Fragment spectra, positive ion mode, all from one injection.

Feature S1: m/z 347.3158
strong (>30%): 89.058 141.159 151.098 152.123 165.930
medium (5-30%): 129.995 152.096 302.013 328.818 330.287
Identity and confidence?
Tentative composition C20H43O4+. Some main peaks are unassigned, so the spectrum may be mixed. tR 7.7 min.

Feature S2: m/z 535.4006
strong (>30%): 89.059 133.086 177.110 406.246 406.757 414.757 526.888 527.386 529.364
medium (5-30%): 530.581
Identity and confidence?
Tentative composition C32H55O6+. Some main peaks are unassigned, so the spectrum may be mixed. tR 8.0 min.

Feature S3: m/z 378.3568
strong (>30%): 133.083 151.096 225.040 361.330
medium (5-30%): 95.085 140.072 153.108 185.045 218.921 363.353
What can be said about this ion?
Tentative composition C21H48NO4+. A better scan would help confirm this. Some main peaks are unassigned, so the spectrum may be mixed. tR 8.0 min.

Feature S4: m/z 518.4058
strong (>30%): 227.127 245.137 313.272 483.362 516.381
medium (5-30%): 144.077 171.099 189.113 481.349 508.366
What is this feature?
Tentative composition C28H56NO7+. tR 8.0 min.

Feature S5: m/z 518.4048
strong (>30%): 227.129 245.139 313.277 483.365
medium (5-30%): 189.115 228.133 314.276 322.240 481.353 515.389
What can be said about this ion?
Tentative composition C28H56NO7+. Confidence 0.80. tR 8.0 min.
Annotated peaks: m/z 227.129 C12H19O4+; m/z 245.139 C12H21O5+; m/z 483.365 C28H51O6+ (loss of H2O + NH3)

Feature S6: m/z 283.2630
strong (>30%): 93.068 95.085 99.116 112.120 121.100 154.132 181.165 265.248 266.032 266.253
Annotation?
Fragments with one fitting formula: 99.116 C7H15+. No formula scored well. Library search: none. tR 8.0 min.

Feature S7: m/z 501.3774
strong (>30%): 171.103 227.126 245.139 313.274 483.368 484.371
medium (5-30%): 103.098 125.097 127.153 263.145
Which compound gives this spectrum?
Tentative composition C28H53O7+. tR 8.0 min.
Annotated peaks: m/z 125.097 C8H13O+; m/z 227.126 C12H19O4+; m/z 245.139 C12H21O5+; m/z 313.274 C19H37O3+ (loss of C9H16O4); m/z 483.368 C28H51O6+ (loss of H2O)

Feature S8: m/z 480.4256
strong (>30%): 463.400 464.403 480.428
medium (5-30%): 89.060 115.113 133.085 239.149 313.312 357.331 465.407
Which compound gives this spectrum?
Likely formula C26H54O6 ([M+NH4]+, ion C26H58NO6+). Class: Organooxygen compounds. A better scan would help confirm this. Confidence 0.91. tR 8.3 min.
Annotated peaks: m/z 115.113 C7H15O+; m/z 239.149 C10H23O6+; m/z 463.400 C26H55O6+ (loss of NH3); m/z 480.428 C26H58NO6+ precursor
Chance of each structure for C26H54O6 [M+NH4]+: 2-[2-[2-[2-(2-hexadecoxyethoxy)ethoxy]ethoxy]ethoxy]ethanol, CCCCCCCCCCCCCCCCOCCOCCOCCOCCOCCO, p=42%; not listed, p=58%

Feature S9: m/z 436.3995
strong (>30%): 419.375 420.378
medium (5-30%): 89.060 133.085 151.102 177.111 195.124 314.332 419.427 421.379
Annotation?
Tentative composition C24H54NO5+. Confidence 0.68. tR 8.3 min.
Annotated peaks: m/z 195.124 C8H19O5+; m/z 419.375 C24H51O5+ (loss of NH3)
Chance of each structure for C24H50O5 [M+NH4]+: 2-[2-[2-(2-hexadecoxyethoxy)ethoxy]ethoxy]ethanol, CCCCCCCCCCCCCCCCOCCOCCOCCOCCO, p=40%; 1-[2-[2-[2-(2-octoxyethoxy)ethoxy]ethoxy]ethoxy]octane, CCCCCCCCOCCOCCOCCOCCOCCCCCCCC, p=5%; not listed, p=55%

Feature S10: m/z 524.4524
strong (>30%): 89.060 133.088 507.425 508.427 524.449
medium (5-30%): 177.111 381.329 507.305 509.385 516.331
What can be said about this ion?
Tentative composition C28H62NO7+. Some main peaks are unassigned, so the spectrum may be mixed. tR 8.3 min.

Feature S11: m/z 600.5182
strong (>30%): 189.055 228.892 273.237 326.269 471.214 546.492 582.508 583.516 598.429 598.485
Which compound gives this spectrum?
Tentative composition C35H70NO6+. A better scan would help confirm this. Some main peaks are unassigned, so the spectrum may be mixed. tR 8.4 min.

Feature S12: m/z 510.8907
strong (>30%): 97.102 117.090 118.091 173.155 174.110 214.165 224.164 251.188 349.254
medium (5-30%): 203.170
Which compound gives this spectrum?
Fragments with one fitting formula: 173.155 C10H21O2+, 97.102 C7H13+. No formula scored well. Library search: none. tR 8.5 min.

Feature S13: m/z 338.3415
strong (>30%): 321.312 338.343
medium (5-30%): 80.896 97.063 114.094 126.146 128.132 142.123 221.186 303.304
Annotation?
Tentative composition C22H44NO+. tR 8.7 min.

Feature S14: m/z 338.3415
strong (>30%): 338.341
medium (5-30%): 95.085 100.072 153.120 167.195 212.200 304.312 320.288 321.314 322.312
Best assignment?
Tentative composition C22H44NO+. tR 8.7 min.

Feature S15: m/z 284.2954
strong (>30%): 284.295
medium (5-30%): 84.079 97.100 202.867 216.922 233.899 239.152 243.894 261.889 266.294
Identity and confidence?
Tentative composition C18H38NO+. tR 8.8 min.

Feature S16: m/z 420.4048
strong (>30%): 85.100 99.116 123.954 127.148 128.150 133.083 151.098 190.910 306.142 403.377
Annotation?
Tentative composition C24H54NO4+. Some main peaks are unassigned, so the spectrum may be mixed. tR 9.0 min.

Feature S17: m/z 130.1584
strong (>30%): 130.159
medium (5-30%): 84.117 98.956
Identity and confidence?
Tentative composition C8H20N+. A better scan would help confirm this. tR 9.0 min.

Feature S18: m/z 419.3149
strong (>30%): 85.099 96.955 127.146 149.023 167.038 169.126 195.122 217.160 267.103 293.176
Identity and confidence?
Tentative composition C26H43O4+. Some main peaks are unassigned, so the spectrum may be mixed. tR 9.0 min.

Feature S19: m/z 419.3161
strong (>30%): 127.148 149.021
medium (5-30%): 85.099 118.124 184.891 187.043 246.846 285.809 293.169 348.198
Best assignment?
Tentative composition C26H43O4+. Some main peaks are unassigned, so the spectrum may be mixed. tR 9.1 min.

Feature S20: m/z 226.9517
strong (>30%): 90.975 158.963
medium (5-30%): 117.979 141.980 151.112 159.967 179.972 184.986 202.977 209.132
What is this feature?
Likely inorganic or metal-containing ion. A better scan would help confirm this. Confidence 0.78. tR 9.1 min.

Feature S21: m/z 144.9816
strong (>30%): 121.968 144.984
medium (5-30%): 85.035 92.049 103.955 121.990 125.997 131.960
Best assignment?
Reads as iron adduct ion (FeC3H7NO2+). Confidence 0.95. tR 9.2 min.

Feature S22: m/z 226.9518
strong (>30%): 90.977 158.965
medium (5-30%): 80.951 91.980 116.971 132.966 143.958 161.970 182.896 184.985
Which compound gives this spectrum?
Likely inorganic or metal-containing ion. A better scan would help confirm this. Confidence 0.78. tR 9.2 min.

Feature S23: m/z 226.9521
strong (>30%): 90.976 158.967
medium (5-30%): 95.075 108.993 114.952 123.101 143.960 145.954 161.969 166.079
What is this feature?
Reads as salt cluster ion (C3HO4F3Na3+). A better scan would help confirm this. Confidence 0.95. tR 9.3 min.

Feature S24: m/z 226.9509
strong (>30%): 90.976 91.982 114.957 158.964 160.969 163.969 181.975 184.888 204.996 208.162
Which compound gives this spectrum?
Likely inorganic or metal-containing ion. A better scan would help confirm this. Confidence 0.78. tR 9.4 min.

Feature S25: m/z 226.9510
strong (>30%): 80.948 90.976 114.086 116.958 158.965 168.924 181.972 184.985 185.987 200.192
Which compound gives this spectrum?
Reads as salt cluster ion (C3HO4F3Na3+). A better scan would help confirm this. Confidence 0.95. tR 9.4 min.

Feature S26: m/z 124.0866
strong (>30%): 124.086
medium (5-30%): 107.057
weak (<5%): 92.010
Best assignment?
Ion formula C6H10N3+; adduct and structure open. A better scan would help confirm this. tR 9.5 min.

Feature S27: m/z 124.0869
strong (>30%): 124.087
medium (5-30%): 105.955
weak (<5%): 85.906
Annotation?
Tentative composition C6H10N3+. tR 9.5 min.

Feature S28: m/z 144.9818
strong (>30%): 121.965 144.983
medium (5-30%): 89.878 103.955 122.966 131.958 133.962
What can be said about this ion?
Tentative composition C5H2N2NaS+. A better scan would help confirm this. Some main peaks are unassigned, so the spectrum may be mixed. tR 9.6 min.

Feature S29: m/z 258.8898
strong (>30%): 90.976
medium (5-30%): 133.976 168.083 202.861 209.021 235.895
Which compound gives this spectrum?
Likely inorganic or metal-containing ion. A better scan would help confirm this. Confidence 0.77. tR 9.6 min.

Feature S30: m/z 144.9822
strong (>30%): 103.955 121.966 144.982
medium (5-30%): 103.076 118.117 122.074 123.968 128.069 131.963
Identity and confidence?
Likely inorganic or metal-containing ion. Confidence 0.80. tR 9.7 min.

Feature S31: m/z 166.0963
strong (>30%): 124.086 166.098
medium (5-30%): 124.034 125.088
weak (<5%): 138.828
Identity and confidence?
Likely formula C8H11N3O ([M+H]+, ion C8H12N3O+). A better scan would help confirm this. Confidence 0.82. tR 9.7 min.
Annotated peaks: m/z 124.086 C6H10N3+ (loss of C2H2O); m/z 166.098 C8H12N3O+ precursor
Chance of each structure for C8H11N3O [M+H]+: N-(4,6-dimethylpyrimidin-2-yl)acetamide, CC(=O)Nc1nc(C)cc(C)n1, p=15%; not listed, p=85%

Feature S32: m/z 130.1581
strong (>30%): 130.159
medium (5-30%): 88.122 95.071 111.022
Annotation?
Tentative composition C8H20N+. A better scan would help confirm this. tR 9.9 min.

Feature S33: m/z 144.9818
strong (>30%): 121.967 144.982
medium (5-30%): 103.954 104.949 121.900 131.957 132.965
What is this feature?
Likely inorganic or metal-containing ion. Confidence 0.80. tR 9.9 min.

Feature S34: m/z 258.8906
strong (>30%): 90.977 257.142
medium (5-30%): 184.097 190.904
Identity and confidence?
Tentative composition C7H3Cl4O2+. A better scan would help confirm this. Some main peaks are unassigned, so the spectrum may be mixed. tR 9.9 min.

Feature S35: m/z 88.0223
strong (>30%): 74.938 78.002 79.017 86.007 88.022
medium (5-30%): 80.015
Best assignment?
Ion formula C3H6NS+; adduct and structure open. A better scan would help confirm this. tR 10.0 min.

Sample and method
Source: Homo sapiens
Instrument: maXis
Sample: treatment: personal products resumed; method: C18 positive ESI, maXis Q-TOF; clinical group: healthy; material: skin swab, Foot; time: week 9
Data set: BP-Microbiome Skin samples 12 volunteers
